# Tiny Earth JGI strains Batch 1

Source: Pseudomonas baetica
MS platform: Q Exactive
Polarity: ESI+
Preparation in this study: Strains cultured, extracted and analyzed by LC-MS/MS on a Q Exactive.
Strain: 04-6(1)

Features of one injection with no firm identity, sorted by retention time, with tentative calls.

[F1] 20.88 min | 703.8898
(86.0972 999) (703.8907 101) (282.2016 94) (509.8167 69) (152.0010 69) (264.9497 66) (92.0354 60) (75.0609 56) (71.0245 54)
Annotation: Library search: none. No confident formula. Small ions: 86.0972 C5H12N+, 71.0245 C2H3N2O+.

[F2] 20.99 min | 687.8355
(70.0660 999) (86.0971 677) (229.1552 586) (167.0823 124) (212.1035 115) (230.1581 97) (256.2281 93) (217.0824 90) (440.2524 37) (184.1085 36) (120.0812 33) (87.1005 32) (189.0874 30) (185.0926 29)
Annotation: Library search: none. No confident formula. Small ions: 167.0823 C8H11N2O2+, 86.0971 C5H12N+.

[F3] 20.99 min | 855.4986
(360.1926 999)[C19H26N3O4+] (263.1395 489)[C14H19N2O3+] (70.0660 375)[C4H8N+] (298.1768 332)[C14H24N3O4+] (397.2456 297) (72.0816 253)[C4H10N+] (496.3137 249) (197.1290 203)[C10H17N2O2+] (169.1340 149)[C9H17N2O+] (296.1973 110)[C15H26N3O3+] (199.1082 102)[C9H15N2O3+] (280.1664 87)[C14H22N3O3+] (478.3038 75) (171.1132 67)[C8H15N2O2+]
Annotation: [M+H]+ of C43H66N8O10; a weak lead is CC(C)C(NC(=O)C(NC(=O)C1CCCN1C(=O)C(N)C(C)O)C(C)C)C(=O)NC(C(=O)N1CCCC1C(=O)N1CCCC1C(=O)NC(Cc1ccccc1)C(=O)O)C(C)C or something close to it. Likely class: Polypeptides. Estimated probability 0.51.
Ranked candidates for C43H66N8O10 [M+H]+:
- CC(C)C(NC(=O)C(NC(=O)C1CCCN1C(=O)C(N)C(C)O)C(C)C)C(=O)NC(C(=O)N1CCCC1C(=O)N1CCCC1C(=O)NC(Cc1ccccc1)C(=O)O)C(C)C: 0.51
- other: 0.49

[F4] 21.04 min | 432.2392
(119.0861 999)[C9H11+] (135.0809 367)[C9H11O+] (120.0812 102)[C8H10N+] (70.0661 78)[C4H8N+] (353.2414 71) (98.9849 71) (356.2684 70) (146.1055 67) (214.1041 67) (179.1041 63) (113.1339 61) (70.9153 56) (106.1179 56)
Annotation: Best ion formula, uncertain: C24H34NO6+. Estimated probability 0.85.

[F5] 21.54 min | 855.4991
(360.1929 999)[C19H26N3O4+] (263.1397 330)[C14H19N2O3+] (397.2463 278) (298.1770 277)[C14H24N3O4+] (70.0660 243)[C4H8N+] (496.3143 124) (72.0817 123)[C4H10N+] (197.1293 101)[C10H17N2O2+] (735.0170 83) (524.1691 74)[C26H26N3O9+] (333.2393 65)[C16H33N2O5+] (307.9935 65) (113.9597 54)
Annotation: Likely formula C43H66N8O10 ([M+H]+, ion C43H67N8O10+). Estimated probability 0.88.
Ranked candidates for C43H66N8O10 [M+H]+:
- CC(C)C(NC(=O)C(NC(=O)C1CCCN1C(=O)C(N)C(C)O)C(C)C)C(=O)NC(C(=O)N1CCCC1C(=O)N1CCCC1C(=O)NC(Cc1ccccc1)C(=O)O)C(C)C: 0.51
- other: 0.49

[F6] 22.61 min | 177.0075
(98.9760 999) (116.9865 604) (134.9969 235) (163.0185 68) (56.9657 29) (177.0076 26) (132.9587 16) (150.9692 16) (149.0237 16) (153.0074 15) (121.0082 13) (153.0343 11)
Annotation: Probably not a sample metabolite as such: calcium adduct ion, CaC4H9O5+. Estimated probability 0.91.
